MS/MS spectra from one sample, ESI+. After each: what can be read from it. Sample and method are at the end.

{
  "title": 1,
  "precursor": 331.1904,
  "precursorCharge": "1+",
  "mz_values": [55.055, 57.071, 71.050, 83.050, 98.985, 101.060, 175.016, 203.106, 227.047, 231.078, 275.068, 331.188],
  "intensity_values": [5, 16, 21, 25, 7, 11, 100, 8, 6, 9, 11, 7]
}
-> Ion formula probably C20H27O4+. Some main peaks are unassigned, so the spectrum may be mixed. Retention time: 544 s.

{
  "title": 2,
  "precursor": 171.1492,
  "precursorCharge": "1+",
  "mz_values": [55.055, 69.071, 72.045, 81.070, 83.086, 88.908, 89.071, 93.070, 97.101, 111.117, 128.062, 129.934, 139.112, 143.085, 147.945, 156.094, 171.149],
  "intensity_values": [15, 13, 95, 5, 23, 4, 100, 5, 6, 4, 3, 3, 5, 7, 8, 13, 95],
  "assignment": ["C4H7+", "C5H9+", "C3H6NO+ loss of C6H13N", "C6H9+ loss of C3H10N2O", "C6H11+ loss of C3H8N2O", "", "C3H9N2O+ loss of C6H10", "C7H9+ loss of C2H10N2O", "C7H13+ loss of C2H6N2O", "C8H15+ loss of CH4N2O", "", "", "", "", "", "", "C9H19N2O+ precursor"]
}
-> Ion C9H19N2O+, likely [M+H]+ of C9H18N2O; structure open. Estimated probability 0.90. Retention time: 563 s.
Structure candidates for C9H18N2O [M+H]+, most likely first: 48% 3-Cyclohexyl-1,1-dimethylurea, CN(C)C(=O)NC1CCCCC1 | 52% something else

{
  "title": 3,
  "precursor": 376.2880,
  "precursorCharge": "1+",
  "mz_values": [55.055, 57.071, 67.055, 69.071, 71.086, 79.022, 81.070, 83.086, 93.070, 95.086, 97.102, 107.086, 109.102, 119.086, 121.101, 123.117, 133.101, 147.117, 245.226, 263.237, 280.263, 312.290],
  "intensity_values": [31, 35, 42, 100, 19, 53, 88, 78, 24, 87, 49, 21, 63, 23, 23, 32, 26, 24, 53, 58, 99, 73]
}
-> By mass alone: 133.101 C10H13+, 123.117 C9H15+, 121.101 C9H13+, 119.086 C9H11+, 109.102 C8H13+, 107.086 C8H11+, 97.102 C7H13+, 95.086 C7H11+, 93.070 C7H9+, 83.086 C6H11+, 81.070 C6H9+, 71.086 C5H11+, 69.071 C5H9+, 67.055 C5H7+. No confident formula. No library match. Retention time: 563 s.

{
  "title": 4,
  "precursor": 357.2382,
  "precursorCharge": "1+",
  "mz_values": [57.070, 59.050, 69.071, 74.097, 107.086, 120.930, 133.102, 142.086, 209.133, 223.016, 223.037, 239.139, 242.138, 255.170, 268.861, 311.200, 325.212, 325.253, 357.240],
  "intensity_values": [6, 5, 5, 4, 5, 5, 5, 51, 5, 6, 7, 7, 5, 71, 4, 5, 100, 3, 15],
  "assignment": ["C4H9+", "C3H7O+", "C5H9+", "C4H12N+", "C8H11+", "", "C10H13+", "C7H12NO2+", "C16H17+", "", "", "C12H19N2O3+", "", "", "", "", "C17H29N2O4+ loss of CH4O", "", "C18H33N2O5+ precursor"]
}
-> Ion C18H33N2O5+, likely [M+H]+ of C18H32N2O5; structure open. Estimated probability 0.72. Retention time: 562 s.

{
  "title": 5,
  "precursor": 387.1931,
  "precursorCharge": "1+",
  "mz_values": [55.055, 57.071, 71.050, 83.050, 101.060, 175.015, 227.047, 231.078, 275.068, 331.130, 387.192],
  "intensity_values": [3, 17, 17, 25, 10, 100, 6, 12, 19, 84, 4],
  "assignment": ["", "C4H9+", "C4H7O+", "C5H7O+", "C5H9O2+", "", "", "C12H11N2O3+", "C13H11N2O5+", "C17H19N2O5+ loss of C4H8", "C21H27N2O5+ precursor"]
}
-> Ion formula probably C21H27N2O5+. Estimated probability 0.75. Retention time: 545 s.

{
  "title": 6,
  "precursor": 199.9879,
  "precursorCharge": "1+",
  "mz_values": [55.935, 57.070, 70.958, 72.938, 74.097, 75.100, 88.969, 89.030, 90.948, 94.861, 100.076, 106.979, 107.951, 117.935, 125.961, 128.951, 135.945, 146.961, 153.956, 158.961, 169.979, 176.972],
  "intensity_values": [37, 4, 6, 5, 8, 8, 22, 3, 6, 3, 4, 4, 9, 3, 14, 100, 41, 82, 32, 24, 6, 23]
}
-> Reads as inorganic or metal-containing ion. Estimated probability 0.80. Retention time: 540 s.

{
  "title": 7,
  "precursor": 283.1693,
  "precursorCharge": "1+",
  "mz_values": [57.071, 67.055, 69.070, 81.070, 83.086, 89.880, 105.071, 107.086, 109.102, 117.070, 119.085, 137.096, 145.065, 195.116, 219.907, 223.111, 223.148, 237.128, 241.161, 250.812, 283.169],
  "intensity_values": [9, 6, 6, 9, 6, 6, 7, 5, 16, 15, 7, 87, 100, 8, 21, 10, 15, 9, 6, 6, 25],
  "assignment": ["C4H9+", "C5H7+", "C5H9+", "C6H9+", "C6H11+", "", "C8H9+", "C8H11+", "C8H13+", "C9H9+", "C9H11+", "C9H13O+", "C10H9O+", "C15H15+ loss of C4H8O2", "", "", "C17H19+ loss of C2H4O2", "C17H17O+ loss of C2H6O", "", "", "C19H23O2+ precursor"]
}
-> Ion C19H23O2+, likely [M+H]+ of C19H22O2; structure open. Estimated probability 0.86. Retention time: 554 s.

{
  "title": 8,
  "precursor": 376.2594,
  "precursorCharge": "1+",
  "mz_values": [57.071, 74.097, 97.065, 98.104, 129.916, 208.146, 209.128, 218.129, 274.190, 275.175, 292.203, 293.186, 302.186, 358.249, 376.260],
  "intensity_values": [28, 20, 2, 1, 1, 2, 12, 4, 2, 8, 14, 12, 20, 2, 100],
  "assignment": ["C4H9+ from *C(C)(C)C", "C4H12N+", "C6H9O+", "", "", "C11H18N3O+", "C11H17N2O2+", "C12H16N3O+", "", "", "C16H26N3O2+ from *Nc1cc(NC(=O)C(C)(C)C)cc(NC(=O)C(C)(C)C)c1", "C16H25N2O3+ loss of C5H9N", "", "C21H32N3O2+ loss of H2O", "C21H34N3O3+ precursor"]
}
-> Likely CC(C)(C)C(=O)Nc1cc(NC(=O)C(C)(C)C)cc(NC(=O)C(C)(C)C)c1 (C21H33N3O3, [M+H]+). Class: Benzene and substituted derivatives. Estimated probability 0.72. Retention time: 539 s.
Structure candidates for C21H33N3O3 [M+H]+, most likely first: 72% CC(C)(C)C(=O)Nc1cc(NC(=O)C(C)(C)C)cc(NC(=O)C(C)(C)C)c1 | 28% something else

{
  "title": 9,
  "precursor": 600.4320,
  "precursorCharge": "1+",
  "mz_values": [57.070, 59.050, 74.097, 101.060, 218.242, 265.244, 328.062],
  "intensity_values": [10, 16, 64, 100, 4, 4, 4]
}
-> Ranked ion formulas (unconfirmed): C29H62NO11+ 0.81. Under C29H62NO11+: main product ions: 101.060 C5H9O2+, 59.050 C3H7O+, 57.070 C4H9+. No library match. Retention time: 556 s.

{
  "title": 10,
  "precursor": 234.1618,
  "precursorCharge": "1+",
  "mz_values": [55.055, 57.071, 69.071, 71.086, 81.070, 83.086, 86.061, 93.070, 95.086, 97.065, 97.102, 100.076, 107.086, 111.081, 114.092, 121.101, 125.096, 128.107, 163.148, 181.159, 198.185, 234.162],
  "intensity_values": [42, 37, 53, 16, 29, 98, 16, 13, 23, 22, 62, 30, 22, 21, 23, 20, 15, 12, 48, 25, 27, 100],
  "assignment": ["C4H7+", "C4H9+", "C5H9+", "C5H11+", "C6H9+", "C6H11+", "C4H8NO+", "C7H9+", "C7H11+", "C6H9O+", "C7H13+", "C5H10NO+", "C8H11+", "C7H11O+", "C6H12NO+", "C9H13+", "C8H13O+", "C7H14NO+", "", "", "C12H24NO+ loss of HCl", "C12H25ClNO+ precursor"]
}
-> Ion formula probably C12H25ClNO+. Estimated probability 0.54. Retention time: 564 s.
Structure candidates for C12H24ClNO [M+H]+, most likely first: 37% 12-chlorododecanamide, NC(=O)CCCCCCCCCCCCl | 63% something else

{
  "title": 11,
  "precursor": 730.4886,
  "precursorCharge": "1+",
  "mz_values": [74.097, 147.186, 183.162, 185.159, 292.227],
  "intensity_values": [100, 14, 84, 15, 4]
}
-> By mass alone: 74.097 C4H12N+. Ranked ion formulas (unconfirmed): C42H68NO9+ 0.69. If right, neutral C42H67NO9, [M+H]+. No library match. Retention time: 551 s.

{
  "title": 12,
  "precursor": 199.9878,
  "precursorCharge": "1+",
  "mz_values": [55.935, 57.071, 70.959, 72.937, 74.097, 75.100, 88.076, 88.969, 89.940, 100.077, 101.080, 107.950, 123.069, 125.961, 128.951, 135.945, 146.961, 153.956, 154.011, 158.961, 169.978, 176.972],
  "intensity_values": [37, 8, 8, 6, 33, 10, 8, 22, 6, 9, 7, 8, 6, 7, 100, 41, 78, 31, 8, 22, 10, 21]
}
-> Reads as inorganic or metal-containing ion. Estimated probability 0.80. Retention time: 562 s.

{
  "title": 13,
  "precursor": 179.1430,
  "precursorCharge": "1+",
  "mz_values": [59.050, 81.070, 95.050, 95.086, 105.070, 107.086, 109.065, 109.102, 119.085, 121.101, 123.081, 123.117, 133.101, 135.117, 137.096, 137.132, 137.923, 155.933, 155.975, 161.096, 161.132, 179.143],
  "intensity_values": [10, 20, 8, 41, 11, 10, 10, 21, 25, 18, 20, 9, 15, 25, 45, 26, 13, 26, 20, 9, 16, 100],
  "assignment": ["C3H7O+", "C6H9+ loss of C6H10O", "C6H7O+ loss of C6H12", "C7H11+ loss of C5H8O", "C8H9+ loss of C4H10O", "C8H11+ loss of C4H8O", "C7H9O+ loss of C5H10", "C8H13+ loss of C4H6O", "C9H11+ loss of C3H8O", "C9H13+ loss of C3H6O", "C8H11O+ loss of C4H8", "C9H15+ loss of C3H4O", "C10H13+ loss of C2H6O", "C10H15+ loss of C2H4O", "C9H13O+ loss of C3H6", "C10H17+ loss of C2H2O", "", "", "", "", "C12H17+ loss of H2O", "C12H19O+ precursor"]
}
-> Ion C12H19O+, likely [M+H]+ of C12H18O; structure open. Estimated probability 0.73. Retention time: 557 s.

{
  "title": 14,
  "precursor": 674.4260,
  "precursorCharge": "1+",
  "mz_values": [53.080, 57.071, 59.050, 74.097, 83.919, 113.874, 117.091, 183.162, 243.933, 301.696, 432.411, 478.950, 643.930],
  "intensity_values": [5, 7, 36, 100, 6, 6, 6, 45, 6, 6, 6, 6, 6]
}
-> By mass alone: 117.091 C6H13O2+, 74.097 C4H12N+. No confident formula. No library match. Retention time: 541 s.

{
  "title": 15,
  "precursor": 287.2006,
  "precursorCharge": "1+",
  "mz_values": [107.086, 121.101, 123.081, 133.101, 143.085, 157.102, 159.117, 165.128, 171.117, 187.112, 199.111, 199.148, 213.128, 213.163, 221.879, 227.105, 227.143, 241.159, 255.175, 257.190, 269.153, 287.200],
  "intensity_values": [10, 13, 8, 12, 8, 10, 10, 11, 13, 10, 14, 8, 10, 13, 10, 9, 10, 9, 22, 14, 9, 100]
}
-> Losses from the precursor: CH2O to 257.190, CH4O to 255.175, C2H6O to 241.159. By mass alone: 165.128 C11H17O+, 159.117 C12H15+, 157.102 C12H13+, 123.081 C8H11O+, 121.101 C9H13+, 107.086 C8H11+. No confident formula. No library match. Retention time: 559 s.

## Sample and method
Source given for the study: environmental samples
Mass spectrometer: Q Exactive
Preparation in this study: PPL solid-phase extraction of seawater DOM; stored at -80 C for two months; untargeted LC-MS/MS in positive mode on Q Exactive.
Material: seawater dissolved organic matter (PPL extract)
Method: LC-MS/MS positive mode, Q Exactive
Setting: CTD cast seawater
Project: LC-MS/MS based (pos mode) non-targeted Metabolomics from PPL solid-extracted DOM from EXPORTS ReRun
Tags: dom, EXPORTS, Marine Metabolomics
Repository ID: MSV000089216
